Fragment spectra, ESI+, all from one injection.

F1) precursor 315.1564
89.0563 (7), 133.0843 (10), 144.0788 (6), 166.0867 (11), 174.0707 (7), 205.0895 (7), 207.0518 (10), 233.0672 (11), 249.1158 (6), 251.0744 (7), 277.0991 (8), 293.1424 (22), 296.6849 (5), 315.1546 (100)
Ion formula probably C19H23O4+. This scan alone may not settle the call. Retention time: 2.9 min.

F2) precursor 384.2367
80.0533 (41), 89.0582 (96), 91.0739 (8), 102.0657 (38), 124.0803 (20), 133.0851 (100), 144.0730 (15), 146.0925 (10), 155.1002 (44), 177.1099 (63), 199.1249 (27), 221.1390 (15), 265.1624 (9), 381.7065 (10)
Likely formula C20H33NO6 ([M+H]+, ion C20H34NO6+). This scan alone may not settle the call. (p = 0.74). Retention time: 3.2 min.
Fragment ions: 265.1624: C12H25O6+ (loss of C8H9N); 221.1390: C13H19NO2+•; 177.1099: C8H17O4+; 133.0851: C6H13O3+; 91.0739: C4H11O2+; 89.0582: C4H9O2+

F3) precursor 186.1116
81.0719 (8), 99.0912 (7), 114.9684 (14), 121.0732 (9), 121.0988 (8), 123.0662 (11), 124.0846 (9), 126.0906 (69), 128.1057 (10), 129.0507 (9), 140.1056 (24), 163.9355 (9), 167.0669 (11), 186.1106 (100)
Likely formula C9H15NO3 ([M+H]+, ion C9H16NO3+). (p = 0.79). Retention time: 2.6 min.
Fragment ions: 186.1106: C9H16NO3+ (precursor); 140.1056: C8H14NO+ (loss of CH2O2); 128.1057: C7H14NO+ (loss of C2H2O2); 126.0906: C7H12NO+ (loss of C2H4O2); 123.0662: C7H9NO+•

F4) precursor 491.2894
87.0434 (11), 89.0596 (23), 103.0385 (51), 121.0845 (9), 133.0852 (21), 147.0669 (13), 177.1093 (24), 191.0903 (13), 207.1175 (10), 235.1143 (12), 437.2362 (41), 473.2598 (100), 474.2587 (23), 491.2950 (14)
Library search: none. Formula: undetermined. Mass differences fit NH3 to 474.2587. By mass alone: 133.0852 C6H13O3+, 121.0845 C5H13O3+, 103.0385 C4H7O3+, 89.0596 C4H9O2+, 87.0434 C4H7O2+. Retention time: 2.7 min.

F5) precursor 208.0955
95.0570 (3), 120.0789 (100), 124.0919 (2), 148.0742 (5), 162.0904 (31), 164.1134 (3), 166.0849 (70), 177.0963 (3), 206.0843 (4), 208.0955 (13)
Likely N-acetylphenylalanine, CC(=O)NC(Cc1ccccc1)C(=O)O (C11H13NO3, [M+H]+). This scan alone may not settle the call. (p = 0.71). Retention time: 2.6 min.
Ranked candidates for C11H13NO3 [M+H]+: N-acetylphenylalanine, CC(=O)NC(Cc1ccccc1)C(=O)O 71%; 4-benzyl-2-(hydroxymethyl)-1,3-oxazolidin-5-one, O=C1OC(CO)NC1Cc1ccccc1 3%; something else 26%
Fragment ions: 208.0955: C11H14NO3+ (precursor); 166.0849: C9H12NO2+ (loss of C2H2O); 162.0904: C10H12NO+ (loss of CH2O2); 148.0742: C9H10NO+ (loss of C2H4O2); 120.0789: C8H10N+ phenylalanine immonium

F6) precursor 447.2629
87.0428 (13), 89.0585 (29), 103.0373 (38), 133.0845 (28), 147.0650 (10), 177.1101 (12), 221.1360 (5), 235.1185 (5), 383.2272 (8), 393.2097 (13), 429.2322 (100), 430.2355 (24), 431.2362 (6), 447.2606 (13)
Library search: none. Formula: undetermined. By mass alone: 103.0373 C4H7O3+, 89.0585 C4H9O2+, 87.0428 C4H7O2+. Retention time: 2.6 min.

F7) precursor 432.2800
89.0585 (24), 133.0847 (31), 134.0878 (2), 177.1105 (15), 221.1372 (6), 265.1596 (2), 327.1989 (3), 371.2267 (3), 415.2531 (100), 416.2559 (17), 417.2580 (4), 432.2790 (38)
Ion formula C18H42NO10+; adduct and structure open. Retention time: 2.6 min.

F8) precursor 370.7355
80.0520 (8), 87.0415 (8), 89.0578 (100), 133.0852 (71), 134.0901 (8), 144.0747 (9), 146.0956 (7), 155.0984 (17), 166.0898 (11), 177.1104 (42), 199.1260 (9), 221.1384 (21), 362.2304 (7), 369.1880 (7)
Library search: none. Formula: undetermined. By mass alone: 146.0956 C10H12N+, 133.0852 C6H13O3+. Retention time: 3.1 min.

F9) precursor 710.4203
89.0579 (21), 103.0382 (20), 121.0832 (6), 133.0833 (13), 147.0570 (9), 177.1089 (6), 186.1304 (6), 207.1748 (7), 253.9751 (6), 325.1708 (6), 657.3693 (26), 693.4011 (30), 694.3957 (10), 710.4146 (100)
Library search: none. Formula: undetermined. By mass alone: 103.0382 C4H7O3+. Retention time: 3.1 min.

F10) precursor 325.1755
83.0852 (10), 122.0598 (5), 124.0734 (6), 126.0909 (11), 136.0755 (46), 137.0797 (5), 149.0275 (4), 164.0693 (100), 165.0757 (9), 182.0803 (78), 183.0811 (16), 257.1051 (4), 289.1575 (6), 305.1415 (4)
Likely formula C16H24N2O5 ([M+H]+, ion C16H25N2O5+). This scan alone may not settle the call. (p = 0.71). Retention time: 2.7 min.
Fragment ions: 182.0803: C9H12NO3+ (loss of C7H13NO2); 164.0693: C9H10NO2+ (loss of C7H15NO3); 136.0755: C8H10NO+ (loss of C8H15NO4); 126.0909: C7H12NO+ (loss of C9H13NO4); 122.0598: C7H8NO+; 83.0852: C6H11+

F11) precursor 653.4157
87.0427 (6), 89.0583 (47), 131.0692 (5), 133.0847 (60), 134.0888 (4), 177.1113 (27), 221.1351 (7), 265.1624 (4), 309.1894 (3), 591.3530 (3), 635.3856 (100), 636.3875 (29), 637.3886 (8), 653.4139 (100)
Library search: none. Formula: undetermined. By mass alone: 89.0583 C4H9O2+, 87.0427 C4H7O2+. Retention time: 3.0 min.

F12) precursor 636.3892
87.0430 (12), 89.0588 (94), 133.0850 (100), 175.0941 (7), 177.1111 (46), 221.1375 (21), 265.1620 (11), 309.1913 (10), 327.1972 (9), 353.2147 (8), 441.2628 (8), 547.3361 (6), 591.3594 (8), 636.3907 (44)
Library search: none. Formula: undetermined. By mass alone: 133.0850 C6H13O3+, 89.0588 C4H9O2+, 87.0430 C4H7O2+. Retention time: 3.0 min.

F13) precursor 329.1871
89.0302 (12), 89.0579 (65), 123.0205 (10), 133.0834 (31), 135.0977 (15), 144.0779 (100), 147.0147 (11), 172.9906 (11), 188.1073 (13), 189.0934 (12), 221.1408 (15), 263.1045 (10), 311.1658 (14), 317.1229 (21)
Ion formula probably C19H25N2O3+. This scan alone may not settle the call. Much of the strong signal is not assigned to this ion. Retention time: 3.0 min.

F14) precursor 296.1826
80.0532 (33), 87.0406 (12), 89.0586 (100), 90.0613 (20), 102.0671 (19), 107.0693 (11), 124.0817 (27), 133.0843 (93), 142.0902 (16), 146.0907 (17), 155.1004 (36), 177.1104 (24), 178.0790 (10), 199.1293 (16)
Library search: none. Formula: undetermined. By mass alone: 146.0907 C5H12N3O2+, 107.0693 C4H11O3+, 89.0586 C4H9O2+. Retention time: 2.9 min.

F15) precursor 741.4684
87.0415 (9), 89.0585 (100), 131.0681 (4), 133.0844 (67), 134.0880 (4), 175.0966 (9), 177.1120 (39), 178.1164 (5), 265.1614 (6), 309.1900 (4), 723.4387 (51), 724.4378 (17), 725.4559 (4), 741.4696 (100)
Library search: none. Formula: undetermined. Mass differences fit NH3 to 724.4378. By mass alone: 89.0585 C4H9O2+. Retention time: 3.1 min.

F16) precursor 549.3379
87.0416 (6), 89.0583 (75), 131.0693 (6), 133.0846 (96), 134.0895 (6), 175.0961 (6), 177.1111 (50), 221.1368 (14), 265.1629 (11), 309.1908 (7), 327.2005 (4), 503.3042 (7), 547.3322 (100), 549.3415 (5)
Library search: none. Formula: undetermined. By mass alone: 131.0693 C6H11O3+, 89.0583 C4H9O2+. Retention time: 2.9 min.

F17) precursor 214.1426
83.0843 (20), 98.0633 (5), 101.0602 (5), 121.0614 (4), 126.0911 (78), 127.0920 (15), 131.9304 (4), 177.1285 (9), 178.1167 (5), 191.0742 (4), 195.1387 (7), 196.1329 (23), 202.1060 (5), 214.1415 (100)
Ion formula C11H20NO3+; adduct and structure open. This scan alone may not settle the call. (p = 0.97). Retention time: 2.7 min.
Fragment ions: 214.1415: C11H20NO3+ (precursor); 126.0911: C7H12NO+ (loss of C4H8O2); 83.0843: C6H11+ (loss of C5H9NO3)

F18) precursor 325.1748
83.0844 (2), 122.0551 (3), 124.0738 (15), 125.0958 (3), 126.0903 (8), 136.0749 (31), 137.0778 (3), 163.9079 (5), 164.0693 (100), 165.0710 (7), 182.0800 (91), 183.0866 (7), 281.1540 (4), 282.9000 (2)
Ion formula C16H25N2O5+; adduct and structure open. This scan alone may not settle the call. (p = 0.93). Retention time: 2.8 min.
Fragment ions: 182.0800: C9H12NO3+ (loss of C7H13NO2); 164.0693: C9H10NO2+ (loss of C7H15NO3); 136.0749: C8H10NO+ (loss of C8H15NO4); 126.0903: C7H12NO+ (loss of C9H13NO4); 124.0738: C7H10NO+

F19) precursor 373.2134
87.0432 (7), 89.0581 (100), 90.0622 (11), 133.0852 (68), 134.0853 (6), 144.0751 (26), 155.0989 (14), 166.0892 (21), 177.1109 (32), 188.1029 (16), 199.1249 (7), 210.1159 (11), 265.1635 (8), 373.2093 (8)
Likely magnesium adduct ion: MgC11H33N4O8+. (p = 0.58). Retention time: 3.1 min.

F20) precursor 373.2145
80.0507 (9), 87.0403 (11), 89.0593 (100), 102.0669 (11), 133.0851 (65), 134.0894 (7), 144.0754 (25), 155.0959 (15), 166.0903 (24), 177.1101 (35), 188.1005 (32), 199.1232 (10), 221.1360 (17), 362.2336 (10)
Likely magnesium adduct ion: MgC11H33N4O8+. (p = 0.58). Retention time: 3.1 min.

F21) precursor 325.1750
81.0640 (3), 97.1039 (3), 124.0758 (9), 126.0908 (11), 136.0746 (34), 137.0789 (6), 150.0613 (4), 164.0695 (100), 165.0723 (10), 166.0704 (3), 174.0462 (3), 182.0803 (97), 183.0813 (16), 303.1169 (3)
Ion formula C16H25N2O5+; adduct and structure open. This scan alone may not settle the call. (p = 0.97). Retention time: 2.7 min.
Fragment ions: 182.0803: C9H12NO3+ (loss of C7H13NO2); 164.0695: C9H10NO2+ (loss of C7H15NO3); 136.0746: C8H10NO+ (loss of C8H15NO4); 126.0908: C7H12NO+ (loss of C9H13NO4)

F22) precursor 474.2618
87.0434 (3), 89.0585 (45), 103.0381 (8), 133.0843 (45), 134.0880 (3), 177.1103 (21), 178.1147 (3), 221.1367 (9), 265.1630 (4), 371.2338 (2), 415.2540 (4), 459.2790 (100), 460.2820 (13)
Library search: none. Formula: undetermined. By mass alone: 103.0381 C4H7O3+, 89.0585 C4H9O2+. Retention time: 2.7 min.

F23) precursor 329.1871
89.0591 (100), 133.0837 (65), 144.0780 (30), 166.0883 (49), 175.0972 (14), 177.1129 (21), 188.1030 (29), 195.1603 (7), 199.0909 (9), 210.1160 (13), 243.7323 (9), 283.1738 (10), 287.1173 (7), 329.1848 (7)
Ion formula probably C19H25N2O3+. This scan alone may not settle the call. Retention time: 3.0 min.

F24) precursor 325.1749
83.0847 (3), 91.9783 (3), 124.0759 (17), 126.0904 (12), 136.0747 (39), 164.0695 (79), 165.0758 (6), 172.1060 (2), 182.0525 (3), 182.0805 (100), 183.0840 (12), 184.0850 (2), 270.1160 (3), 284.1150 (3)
Ion formula C16H25N2O5+; adduct and structure open. This scan alone may not settle the call. (p = 0.94). Retention time: 2.8 min.
Fragment ions: 182.0805: C9H12NO3+ (loss of C7H13NO2); 164.0695: C9H10NO2+ (loss of C7H15NO3); 136.0747: C8H10NO+ (loss of C8H15NO4); 126.0904: C7H12NO+ (loss of C9H13NO4)

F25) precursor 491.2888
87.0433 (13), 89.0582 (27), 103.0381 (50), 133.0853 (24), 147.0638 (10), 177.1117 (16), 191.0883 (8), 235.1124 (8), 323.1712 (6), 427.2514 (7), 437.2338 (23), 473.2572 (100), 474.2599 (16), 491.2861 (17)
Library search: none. Formula: undetermined. By mass alone: 133.0853 C6H13O3+, 103.0381 C4H7O3+, 89.0582 C4H9O2+, 87.0433 C4H7O2+. Retention time: 2.7 min.

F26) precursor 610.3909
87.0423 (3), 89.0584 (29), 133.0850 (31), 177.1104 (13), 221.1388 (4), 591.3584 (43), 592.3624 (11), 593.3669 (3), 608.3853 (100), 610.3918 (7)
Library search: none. Formula: undetermined. By mass alone: 133.0850 C6H13O3+, 89.0584 C4H9O2+. Retention time: 2.9 min.

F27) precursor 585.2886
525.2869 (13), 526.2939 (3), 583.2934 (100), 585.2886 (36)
Ion formula probably C24H50KO13+. This scan alone may not settle the call. Much of the strong signal is not assigned to this ion. Retention time: 2.9 min.

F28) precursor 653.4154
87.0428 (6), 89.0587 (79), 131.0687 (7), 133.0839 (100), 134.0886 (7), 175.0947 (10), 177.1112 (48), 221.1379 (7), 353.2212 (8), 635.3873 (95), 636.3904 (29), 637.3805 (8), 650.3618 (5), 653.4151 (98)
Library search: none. Formula: undetermined. By mass alone: 89.0587 C4H9O2+, 87.0428 C4H7O2+. Retention time: 3.0 min.

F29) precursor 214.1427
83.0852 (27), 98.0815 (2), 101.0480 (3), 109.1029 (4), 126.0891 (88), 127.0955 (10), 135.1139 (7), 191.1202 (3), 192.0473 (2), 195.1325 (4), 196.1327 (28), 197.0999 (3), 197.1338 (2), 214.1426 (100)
Ion formula C11H20NO3+; adduct and structure open. This scan alone may not settle the call. Retention time: 2.7 min.

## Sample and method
Species: Homo sapiens
Mass spectrometer: maXis
Study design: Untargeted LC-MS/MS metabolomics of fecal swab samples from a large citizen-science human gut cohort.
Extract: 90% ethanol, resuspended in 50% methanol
Clinical group: unhealthy (not otherwise specified)
Material: feces
Study: AmericanGut3K dataset
Accession: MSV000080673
